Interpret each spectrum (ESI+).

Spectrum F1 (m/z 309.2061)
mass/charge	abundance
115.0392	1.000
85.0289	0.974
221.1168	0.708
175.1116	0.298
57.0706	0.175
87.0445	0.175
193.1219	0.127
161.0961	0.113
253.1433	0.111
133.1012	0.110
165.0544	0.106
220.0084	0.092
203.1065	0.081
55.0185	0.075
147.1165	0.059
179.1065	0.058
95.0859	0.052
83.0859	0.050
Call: Ion C18H29O4+, likely [M+H]+ of C18H28O4; structure open. RT = 10.0 min.
Fragment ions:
- 55.0185 C3H3O+
- 57.0706 C4H9+
- 83.0859 C6H11+
- 85.0289 C4H5O2+
- 87.0445 C4H7O2+
- 95.0859 C7H11+
- 115.0392 C5H7O3+
- 133.1012 C10H13+
- 147.1165 C11H15+
- 161.0961 C11H13O+
- 165.0544 C9H9O3+
- 175.1116 C12H15O+
- 179.1065 C11H15O2+
- 253.1433 C14H21O4+ loss of C4H8

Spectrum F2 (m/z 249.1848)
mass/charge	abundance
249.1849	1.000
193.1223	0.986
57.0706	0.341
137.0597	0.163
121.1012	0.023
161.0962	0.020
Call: Likely 3',5'-Bis(tert-butyl)-4'-hydroxyacetophenone, CC(=O)c1cc(C(C)(C)C)c(O)c(C(C)(C)C)c1 (C16H24O2, [M+H]+). RT = 10.0 min.
Possible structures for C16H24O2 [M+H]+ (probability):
- 3',5'-Bis(tert-butyl)-4'-hydroxyacetophenone, CC(=O)c1cc(C(C)(C)C)c(O)c(C(C)(C)C)c1, p=0.76
- 1-(3,5-ditert-butyl-2-hydroxyphenyl)ethanone, CC(=O)c1cc(C(C)(C)C)cc(C(C)(C)C)c1O, p=0.03
- 7-tert-butyl-2,2,8-trimethyl-3,4-dihydrochromen-6-ol, Cc1c2c(cc(O)c1C(C)(C)C)CCC(C)(C)O2, p=0.03
- none of these, p=0.18
Fragment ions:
- 57.0706 C4H9+ (*C(C)(C)C)
- 137.0597 C8H9O2+
- 193.1223 C12H17O2+ (*c1cc(C(C)=O)cc(C(C)(C)C)c1O)
- 249.1849 precursor

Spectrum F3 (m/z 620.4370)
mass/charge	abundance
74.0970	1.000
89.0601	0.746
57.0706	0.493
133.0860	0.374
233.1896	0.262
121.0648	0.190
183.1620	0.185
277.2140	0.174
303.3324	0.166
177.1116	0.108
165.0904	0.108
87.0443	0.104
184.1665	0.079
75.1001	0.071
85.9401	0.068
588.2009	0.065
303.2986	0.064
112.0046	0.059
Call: The ion is C32H62NO10+. A better scan would help confirm this. RT = 10.0 min.
Fragment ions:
- 57.0706 C4H9+
- 87.0443 C4H7O2+
- 89.0601 C4H9O2+
- 121.0648 C8H9O+
- 133.0860 C6H13O3+
- 177.1116 C8H17O4+

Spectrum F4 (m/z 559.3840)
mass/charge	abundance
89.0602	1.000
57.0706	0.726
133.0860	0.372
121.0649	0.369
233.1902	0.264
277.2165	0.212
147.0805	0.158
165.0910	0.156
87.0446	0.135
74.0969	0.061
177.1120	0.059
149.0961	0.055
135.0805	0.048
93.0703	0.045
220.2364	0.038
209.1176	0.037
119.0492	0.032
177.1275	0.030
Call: Likely Anapoe-X-114, CC(C)(C)CC(C)(C)c1ccc(OCCOCCOCCOCCOCCOCCOCCOCCO)cc1 (C30H54O9, [M+H]+). RT = 10.0 min.
Possible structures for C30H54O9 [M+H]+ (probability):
- Anapoe-X-114, CC(C)(C)CC(C)(C)c1ccc(OCCOCCOCCOCCOCCOCCOCCOCCO)cc1, p=0.70
- none of these, p=0.30
Fragment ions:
- 57.0706 C4H9+ (*C(C)(C)C)
- 87.0446 C4H7O2+
- 89.0602 C4H9O2+ (*CCOCCO)
- 93.0703 C7H9+
- 121.0649 C8H9O+
- 133.0860 C6H13O3+ (*CCOCCOCCO)
- 135.0805 C9H11O+
- 147.0805 C10H11O+
- 149.0961 C10H13O+
- 165.0910 C10H13O2+
- 177.1120 C8H17O4+ (*CCOCCOCCOCCO)
- 233.1902 C16H25O+ (*CCOc1ccc(C(C)(C)CC(C)(C)C)cc1)
- 277.2165 C18H29O2+ (*CCOCCOc1ccc(C(C)(C)CC(C)(C)C)cc1)

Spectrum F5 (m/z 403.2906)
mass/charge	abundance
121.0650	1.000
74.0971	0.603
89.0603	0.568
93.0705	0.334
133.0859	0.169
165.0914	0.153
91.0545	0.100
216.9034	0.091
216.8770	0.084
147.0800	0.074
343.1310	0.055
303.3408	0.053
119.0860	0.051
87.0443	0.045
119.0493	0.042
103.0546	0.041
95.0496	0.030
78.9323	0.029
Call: Fragments with one fitting formula: 165.0914 C10H13O2+, 133.0859 C6H13O3+, 121.0650 C8H9O+, 119.0860 C9H11+, 93.0705 C7H9+, 91.0545 C7H7+, 89.0603 C4H9O2+, 74.0971 C4H12N+. Often a marker: 133.0859 (polyethylene glycol unit), 89.0603 (polyethylene glycol unit); isomers are possible. RT = 10.0 min

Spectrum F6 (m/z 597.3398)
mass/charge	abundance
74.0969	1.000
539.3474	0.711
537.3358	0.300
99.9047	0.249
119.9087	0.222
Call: The ion is C30H54KO9+. This ion alone may not settle the call. RT = 10.0 min

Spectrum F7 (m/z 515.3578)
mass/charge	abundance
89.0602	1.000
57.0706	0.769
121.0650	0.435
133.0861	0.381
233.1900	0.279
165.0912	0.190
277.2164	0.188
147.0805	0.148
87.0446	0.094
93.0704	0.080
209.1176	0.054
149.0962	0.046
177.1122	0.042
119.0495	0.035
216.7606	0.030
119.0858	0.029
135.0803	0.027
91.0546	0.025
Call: Likely CC(C)(C)CC(C)(C)c1ccc(OCCOCCOCCOCCOCCOCCOCCO)cc1 (C28H50O8, [M+H]+). Class: Benzene and substituted derivatives. RT = 10.0 min.
Possible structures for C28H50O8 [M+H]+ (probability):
- CC(C)(C)CC(C)(C)c1ccc(OCCOCCOCCOCCOCCOCCOCCO)cc1, p=0.72
- none of these, p=0.28
Fragment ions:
- 57.0706 C4H9+ (*C(C)(C)C)
- 87.0446 C4H7O2+
- 93.0704 C7H9+
- 121.0650 C8H9O+
- 147.0805 C10H11O+
- 149.0962 C10H13O+
- 165.0912 C10H13O2+
- 209.1176 C12H17O3+
- 233.1900 C16H25O+ (*CCOc1ccc(C(C)(C)CC(C)(C)C)cc1)
- 277.2164 C18H29O2+ (*CCOCCOc1ccc(C(C)(C)CC(C)(C)C)cc1)

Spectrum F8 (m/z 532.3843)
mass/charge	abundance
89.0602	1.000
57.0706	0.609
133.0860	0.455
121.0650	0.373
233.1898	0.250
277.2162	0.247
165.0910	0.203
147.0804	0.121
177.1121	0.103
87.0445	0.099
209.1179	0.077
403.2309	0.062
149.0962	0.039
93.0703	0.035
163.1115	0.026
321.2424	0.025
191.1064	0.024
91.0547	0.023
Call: Likely CC(C)(C)CC(C)(C)c1ccc(OCCOCCOCCOCCOCCOCCOCCO)cc1 (C28H50O8, [M+NH4]+). RT = 10.0 min.
Possible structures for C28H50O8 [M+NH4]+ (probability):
- CC(C)(C)CC(C)(C)c1ccc(OCCOCCOCCOCCOCCOCCOCCO)cc1, p=0.78
- none of these, p=0.22
Fragment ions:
- 57.0706 C4H9+ (*C(C)(C)C)
- 87.0445 C4H7O2+
- 121.0650 C8H9O+
- 147.0804 C10H11O+
- 165.0910 C10H13O2+
- 209.1179 C12H17O3+
- 233.1898 C16H25O+ (*CCOc1ccc(C(C)(C)CC(C)(C)C)cc1)
- 277.2162 C18H29O2+ (*CCOCCOc1ccc(C(C)(C)CC(C)(C)C)cc1)

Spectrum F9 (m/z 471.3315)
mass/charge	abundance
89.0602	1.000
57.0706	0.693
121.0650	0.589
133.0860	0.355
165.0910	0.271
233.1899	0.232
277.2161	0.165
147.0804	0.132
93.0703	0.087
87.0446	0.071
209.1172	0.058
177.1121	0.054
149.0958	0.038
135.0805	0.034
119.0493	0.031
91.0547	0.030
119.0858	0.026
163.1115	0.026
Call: Likely CC(C)(C)CC(C)(C)c1ccc(OCCOCCOCCOCCOCCOCCO)cc1 (C26H46O7, [M+H]+). Class: Benzene and substituted derivatives. RT = 10.0 min.
Possible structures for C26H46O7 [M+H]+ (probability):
- CC(C)(C)CC(C)(C)c1ccc(OCCOCCOCCOCCOCCOCCO)cc1, p=0.77
- none of these, p=0.23
Fragment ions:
- 57.0706 C4H9+ (*C(C)(C)C)
- 87.0446 C4H7O2+
- 93.0703 C7H9+
- 121.0650 C8H9O+
- 147.0804 C10H11O+
- 165.0910 C10H13O2+
- 209.1172 C12H17O3+
- 233.1899 C16H25O+ (*CCOc1ccc(C(C)(C)CC(C)(C)C)cc1)
- 277.2161 C18H29O2+ (*CCOCCOc1ccc(C(C)(C)CC(C)(C)C)cc1)

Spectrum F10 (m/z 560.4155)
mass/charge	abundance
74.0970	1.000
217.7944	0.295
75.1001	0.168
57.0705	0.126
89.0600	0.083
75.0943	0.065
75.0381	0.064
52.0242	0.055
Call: The ion is C30H58NO8+. A better scan would help confirm this. RT = 10.0 min.
Fragment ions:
- 57.0705 C4H9+

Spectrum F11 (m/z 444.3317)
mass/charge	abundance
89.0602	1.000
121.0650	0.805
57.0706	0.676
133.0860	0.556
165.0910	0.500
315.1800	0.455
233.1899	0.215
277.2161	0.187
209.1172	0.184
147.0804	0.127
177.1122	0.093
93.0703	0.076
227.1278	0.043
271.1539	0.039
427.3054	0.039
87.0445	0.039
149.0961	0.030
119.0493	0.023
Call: Likely CC(C)(C)CC(C)(C)c1ccc(OCCOCCOCCOCCOCCO)cc1 (C24H42O6, [M+NH4]+). Class: Benzene and substituted derivatives. RT = 10.0 min.
Possible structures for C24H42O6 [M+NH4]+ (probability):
- CC(C)(C)CC(C)(C)c1ccc(OCCOCCOCCOCCOCCO)cc1, p=0.77
- none of these, p=0.23
Fragment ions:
- 57.0706 C4H9+ (*C(C)(C)C)
- 93.0703 C7H9+
- 121.0650 C8H9O+
- 147.0804 C10H11O+
- 165.0910 C10H13O2+
- 209.1172 C12H17O3+
- 227.1278 C12H19O4+
- 233.1899 C16H25O+ (*CCOc1ccc(C(C)(C)CC(C)(C)C)cc1)

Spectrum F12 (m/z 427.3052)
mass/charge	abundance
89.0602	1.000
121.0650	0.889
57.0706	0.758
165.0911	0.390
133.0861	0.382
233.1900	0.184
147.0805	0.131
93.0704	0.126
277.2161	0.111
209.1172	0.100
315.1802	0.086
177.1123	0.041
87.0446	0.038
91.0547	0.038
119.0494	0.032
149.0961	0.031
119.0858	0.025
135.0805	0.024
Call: Tentatively CC(C)(C)CC(C)(C)c1ccc(OCCOCCOCCOCCOCCO)cc1 (C24H42O6, [M+H]+). RT = 10.0 min.
Possible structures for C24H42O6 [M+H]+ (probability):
- CC(C)(C)CC(C)(C)c1ccc(OCCOCCOCCOCCOCCO)cc1, p=0.69
- none of these, p=0.31
Fragment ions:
- 57.0706 C4H9+
- 93.0704 C7H9+
- 121.0650 C8H9O+
- 147.0805 C10H11O+
- 165.0911 C10H13O2+
- 209.1172 C12H17O3+
- 233.1900 C16H25O+
- 277.2161 C18H29O2+
- 315.1802 C16H27O6+

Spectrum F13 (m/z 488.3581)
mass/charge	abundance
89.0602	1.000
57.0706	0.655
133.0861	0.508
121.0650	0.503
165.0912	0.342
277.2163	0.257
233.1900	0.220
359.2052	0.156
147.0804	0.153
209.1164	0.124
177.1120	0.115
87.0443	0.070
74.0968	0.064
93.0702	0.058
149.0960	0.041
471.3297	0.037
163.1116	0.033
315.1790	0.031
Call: Likely CC(C)(C)CC(C)(C)c1ccc(OCCOCCOCCOCCOCCOCCO)cc1 (C26H46O7, [M+NH4]+). Class: Benzene and substituted derivatives. RT = 10.0 min.
Possible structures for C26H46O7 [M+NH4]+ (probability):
- CC(C)(C)CC(C)(C)c1ccc(OCCOCCOCCOCCOCCOCCO)cc1, p=0.78
- none of these, p=0.22
Fragment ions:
- 57.0706 C4H9+ (*C(C)(C)C)
- 87.0443 C4H7O2+
- 93.0702 C7H9+
- 121.0650 C8H9O+
- 147.0804 C10H11O+
- 149.0960 C10H13O+
- 165.0912 C10H13O2+
- 233.1900 C16H25O+ (*CCOc1ccc(C(C)(C)CC(C)(C)C)cc1)

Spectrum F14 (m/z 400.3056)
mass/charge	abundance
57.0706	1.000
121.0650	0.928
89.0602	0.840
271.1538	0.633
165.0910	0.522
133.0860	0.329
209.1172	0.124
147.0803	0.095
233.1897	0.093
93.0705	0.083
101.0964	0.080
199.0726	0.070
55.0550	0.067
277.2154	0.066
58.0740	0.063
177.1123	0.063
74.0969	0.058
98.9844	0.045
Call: Likely Triton X-45(n=4), CC(C)(C)CC(C)(C)c1ccc(OCCOCCOCCOCCO)cc1 (C22H38O5, [M+NH4]+). Class: Benzene and substituted derivatives. RT = 10.0 min.
Possible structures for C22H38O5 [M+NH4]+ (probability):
- Triton X-45(n=4), CC(C)(C)CC(C)(C)c1ccc(OCCOCCOCCOCCO)cc1, p=0.78
- none of these, p=0.22
Fragment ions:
- 55.0550 C4H7+
- 57.0706 C4H9+ (*C(C)(C)C)
- 93.0705 C7H9+
- 101.0964 C6H13O+
- 121.0650 C8H9O+
- 147.0803 C10H11O+
- 165.0910 C10H13O2+
- 209.1172 C12H17O3+
- 271.1538 C14H23O5+ (*c1ccc(OCCOCCOCCOCCO)cc1)

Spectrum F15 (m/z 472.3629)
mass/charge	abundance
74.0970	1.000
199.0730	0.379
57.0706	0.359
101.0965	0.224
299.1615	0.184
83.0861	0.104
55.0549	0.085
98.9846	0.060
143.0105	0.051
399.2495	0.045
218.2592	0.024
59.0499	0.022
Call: Fragments with one fitting formula: 101.0965 C6H13O+, 83.0861 C6H11+, 74.0970 C4H12N+. RT = 10.1 min

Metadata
Source given for the study: environmental samples
Instrument: Q Exactive HF
Preparation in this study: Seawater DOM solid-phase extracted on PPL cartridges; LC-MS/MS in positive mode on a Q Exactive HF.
This injection: extract: PPL solid-phase extraction; material: seawater dissolved organic matter; method: LC-MS/MS positive mode, Q Exactive HF; setting: ocean cast 67
Dataset: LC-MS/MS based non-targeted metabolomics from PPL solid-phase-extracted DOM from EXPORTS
Tags: DOM, LC-MS/MS
Repository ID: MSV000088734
